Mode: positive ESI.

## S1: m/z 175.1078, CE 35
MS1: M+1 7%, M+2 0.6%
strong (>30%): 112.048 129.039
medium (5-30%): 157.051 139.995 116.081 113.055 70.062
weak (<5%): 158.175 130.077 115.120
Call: Best ion formula, uncertain: C7H15N2O3+. This scan alone may not settle the call. Some main peaks are unassigned, so the spectrum may be mixed. RT = 409 s

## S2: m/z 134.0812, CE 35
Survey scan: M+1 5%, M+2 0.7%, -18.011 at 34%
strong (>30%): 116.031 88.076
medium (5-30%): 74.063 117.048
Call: Ion formula C5H12NO3+; adduct and structure open. Some main peaks are unassigned, so the spectrum may be mixed. RT = 386 s

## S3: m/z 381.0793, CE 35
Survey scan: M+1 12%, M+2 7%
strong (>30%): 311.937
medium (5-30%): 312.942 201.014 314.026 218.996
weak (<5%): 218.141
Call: Likely inorganic or metal-containing ion. This scan alone may not settle the call. RT = 391 s

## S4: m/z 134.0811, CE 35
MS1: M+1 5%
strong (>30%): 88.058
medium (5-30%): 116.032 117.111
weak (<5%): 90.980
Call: Best ion formula, uncertain: C5H12NO3+. Some main peaks are unassigned, so the spectrum may be mixed. RT = 376 s

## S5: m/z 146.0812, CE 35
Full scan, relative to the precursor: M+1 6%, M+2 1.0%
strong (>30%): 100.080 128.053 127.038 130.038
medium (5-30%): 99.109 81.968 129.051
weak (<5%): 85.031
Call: Best ion formula, uncertain: C6H12NO3+. This scan alone may not settle the call. Some main peaks are unassigned, so the spectrum may be mixed. RT = 380 s

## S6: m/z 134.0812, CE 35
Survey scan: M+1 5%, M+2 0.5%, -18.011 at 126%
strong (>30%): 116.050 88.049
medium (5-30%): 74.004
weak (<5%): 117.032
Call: Best ion formula, uncertain: C5H12NO3+. Some main peaks are unassigned, so the spectrum may be mixed. RT = 388 s

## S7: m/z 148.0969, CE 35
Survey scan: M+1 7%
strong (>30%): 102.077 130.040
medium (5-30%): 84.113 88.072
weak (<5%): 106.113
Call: Best ion formula, uncertain: C6H14NO3+. Some main peaks are unassigned, so the spectrum may be mixed. RT = 392 s

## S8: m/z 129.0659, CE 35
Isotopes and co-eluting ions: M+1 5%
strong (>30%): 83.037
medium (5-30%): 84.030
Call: Best ion formula, uncertain: C5H9N2O2+. This scan alone may not settle the call. RT = 384 s

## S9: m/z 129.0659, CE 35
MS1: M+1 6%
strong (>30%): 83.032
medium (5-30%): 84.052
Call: Best ion formula, uncertain: C5H9N2O2+. Some main peaks are unassigned, so the spectrum may be mixed. RT = 386 s

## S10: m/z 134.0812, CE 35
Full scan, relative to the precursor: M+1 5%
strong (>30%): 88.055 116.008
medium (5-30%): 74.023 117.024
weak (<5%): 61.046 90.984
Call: Best ion formula, uncertain: C5H12NO3+. Some main peaks are unassigned, so the spectrum may be mixed. RT = 380 s

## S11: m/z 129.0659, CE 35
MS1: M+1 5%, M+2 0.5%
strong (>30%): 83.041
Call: Best ion formula, uncertain: C5H9N2O2+. This scan alone may not settle the call. Some main peaks are unassigned, so the spectrum may be mixed. RT = 380 s

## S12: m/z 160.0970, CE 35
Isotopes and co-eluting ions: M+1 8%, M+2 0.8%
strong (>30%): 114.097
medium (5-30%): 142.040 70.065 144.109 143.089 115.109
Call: Best ion formula, uncertain: C7H14NO3+. This scan alone may not settle the call. Some main peaks are unassigned, so the spectrum may be mixed. RT = 396 s

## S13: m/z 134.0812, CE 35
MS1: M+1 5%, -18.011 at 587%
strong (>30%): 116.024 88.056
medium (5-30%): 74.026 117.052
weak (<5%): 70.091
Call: Best ion formula, uncertain: C5H12NO3+. Some main peaks are unassigned, so the spectrum may be mixed. RT = 390 s

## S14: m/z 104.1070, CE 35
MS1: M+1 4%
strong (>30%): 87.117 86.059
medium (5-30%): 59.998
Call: Best ion formula, uncertain: C5H14NO+. This scan alone may not settle the call. Some main peaks are unassigned, so the spectrum may be mixed. RT = 372 s

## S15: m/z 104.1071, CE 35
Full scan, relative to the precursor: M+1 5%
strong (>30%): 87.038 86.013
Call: Best ion formula, uncertain: C5H14NO+. This scan alone may not settle the call. Some main peaks are unassigned, so the spectrum may be mixed. RT = 369 s

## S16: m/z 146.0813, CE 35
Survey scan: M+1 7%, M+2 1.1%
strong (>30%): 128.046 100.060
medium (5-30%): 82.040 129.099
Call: Best ion formula, uncertain: C6H12NO3+. RT = 383 s

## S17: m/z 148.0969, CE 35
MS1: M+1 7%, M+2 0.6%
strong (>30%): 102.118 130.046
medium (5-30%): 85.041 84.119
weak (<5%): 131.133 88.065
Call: Best ion formula, uncertain: C6H14NO3+. Some main peaks are unassigned, so the spectrum may be mixed. RT = 394 s

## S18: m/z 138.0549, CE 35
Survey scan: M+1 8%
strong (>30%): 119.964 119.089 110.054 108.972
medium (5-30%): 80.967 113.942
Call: Best ion formula, uncertain: C7H8NO2+. Some main peaks are unassigned, so the spectrum may be mixed. RT = 411 s

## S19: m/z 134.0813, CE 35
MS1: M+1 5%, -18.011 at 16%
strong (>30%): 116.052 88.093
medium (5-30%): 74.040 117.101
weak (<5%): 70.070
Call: Best ion formula, uncertain: C5H12NO3+. Some main peaks are unassigned, so the spectrum may be mixed. RT = 385 s

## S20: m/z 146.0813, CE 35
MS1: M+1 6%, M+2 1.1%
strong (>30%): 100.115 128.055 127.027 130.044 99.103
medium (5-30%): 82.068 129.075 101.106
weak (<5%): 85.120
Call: Best ion formula, uncertain: C6H12NO3+. This scan alone may not settle the call. Some main peaks are unassigned, so the spectrum may be mixed. RT = 382 s

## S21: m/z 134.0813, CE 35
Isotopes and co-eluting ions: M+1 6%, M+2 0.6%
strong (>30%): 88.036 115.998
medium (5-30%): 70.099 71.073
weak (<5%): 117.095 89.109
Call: Best ion formula, uncertain: C5H12NO3+. This scan alone may not settle the call. Some main peaks are unassigned, so the spectrum may be mixed. RT = 366 s

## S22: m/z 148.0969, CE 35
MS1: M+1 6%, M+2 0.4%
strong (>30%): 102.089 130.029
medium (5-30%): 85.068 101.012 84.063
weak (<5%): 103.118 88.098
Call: Best ion formula, uncertain: C6H14NO3+. Some main peaks are unassigned, so the spectrum may be mixed. RT = 396 s

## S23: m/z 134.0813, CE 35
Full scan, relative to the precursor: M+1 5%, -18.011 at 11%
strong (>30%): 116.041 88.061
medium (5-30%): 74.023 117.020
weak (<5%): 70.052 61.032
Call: Best ion formula, uncertain: C5H12NO3+. This scan alone may not settle the call. Some main peaks are unassigned, so the spectrum may be mixed. RT = 383 s

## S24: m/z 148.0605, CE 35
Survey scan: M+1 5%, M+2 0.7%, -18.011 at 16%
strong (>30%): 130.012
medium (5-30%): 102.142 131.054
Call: Best ion formula, uncertain: C5H10NO4+. This scan alone may not settle the call. Some main peaks are unassigned, so the spectrum may be mixed. RT = 367 s

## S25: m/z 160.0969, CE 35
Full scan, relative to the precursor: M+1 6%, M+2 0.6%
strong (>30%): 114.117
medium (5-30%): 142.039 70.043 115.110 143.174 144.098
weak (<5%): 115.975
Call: Ion formula C7H14NO3+; adduct and structure open. This scan alone may not settle the call. Some main peaks are unassigned, so the spectrum may be mixed. RT = 393 s

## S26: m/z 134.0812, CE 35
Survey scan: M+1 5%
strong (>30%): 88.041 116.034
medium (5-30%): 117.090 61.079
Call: Best ion formula, uncertain: C5H12NO3+. This scan alone may not settle the call. Some main peaks are unassigned, so the spectrum may be mixed. RT = 378 s

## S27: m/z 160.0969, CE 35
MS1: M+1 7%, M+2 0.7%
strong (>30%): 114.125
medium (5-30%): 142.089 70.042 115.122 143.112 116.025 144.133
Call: Best ion formula, uncertain: C7H14NO3+. This scan alone may not settle the call. Some main peaks are unassigned, so the spectrum may be mixed. RT = 392 s

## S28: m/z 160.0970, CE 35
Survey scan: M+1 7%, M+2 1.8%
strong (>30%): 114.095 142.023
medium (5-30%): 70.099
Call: Best ion formula, uncertain: C7H14NO3+. RT = 399 s

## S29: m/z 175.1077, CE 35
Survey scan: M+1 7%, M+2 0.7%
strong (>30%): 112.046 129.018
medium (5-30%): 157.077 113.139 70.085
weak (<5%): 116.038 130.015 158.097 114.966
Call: Best ion formula, uncertain: C7H15N2O3+. This scan alone may not settle the call. Some main peaks are unassigned, so the spectrum may be mixed. RT = 411 s

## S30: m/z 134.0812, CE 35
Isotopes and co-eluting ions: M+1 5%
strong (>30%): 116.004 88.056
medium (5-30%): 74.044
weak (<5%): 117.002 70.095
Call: Best ion formula, uncertain: C5H12NO3+. This scan alone may not settle the call. Some main peaks are unassigned, so the spectrum may be mixed. RT = 382 s

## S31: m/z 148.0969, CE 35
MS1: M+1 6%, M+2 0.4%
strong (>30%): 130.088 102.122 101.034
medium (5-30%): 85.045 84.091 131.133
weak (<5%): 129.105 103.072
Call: Best ion formula, uncertain: C6H14NO3+. Some main peaks are unassigned, so the spectrum may be mixed. RT = 399 s

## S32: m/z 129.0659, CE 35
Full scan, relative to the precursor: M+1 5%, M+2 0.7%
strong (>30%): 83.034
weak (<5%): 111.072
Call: Best ion formula, uncertain: C5H9N2O2+. Some main peaks are unassigned, so the spectrum may be mixed. RT = 388 s

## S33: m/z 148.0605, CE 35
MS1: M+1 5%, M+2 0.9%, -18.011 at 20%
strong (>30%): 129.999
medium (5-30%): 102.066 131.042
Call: Best ion formula, uncertain: C5H10NO4+. This scan alone may not settle the call. Some main peaks are unassigned, so the spectrum may be mixed. RT = 369 s

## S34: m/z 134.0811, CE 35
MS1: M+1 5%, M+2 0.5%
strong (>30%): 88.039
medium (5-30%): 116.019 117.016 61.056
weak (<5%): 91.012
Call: Best ion formula, uncertain: C5H12NO3+. RT = 377 s

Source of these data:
Listed for the study as a whole: Jatropha curcas, blank sample
Acquired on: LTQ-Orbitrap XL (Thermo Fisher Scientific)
Run details: organism: Jatropha curcas; tissue: fruit; dev stage: stage 1 (female flower-buds); isolate: KDRI2022_SE15_JC0001
Title: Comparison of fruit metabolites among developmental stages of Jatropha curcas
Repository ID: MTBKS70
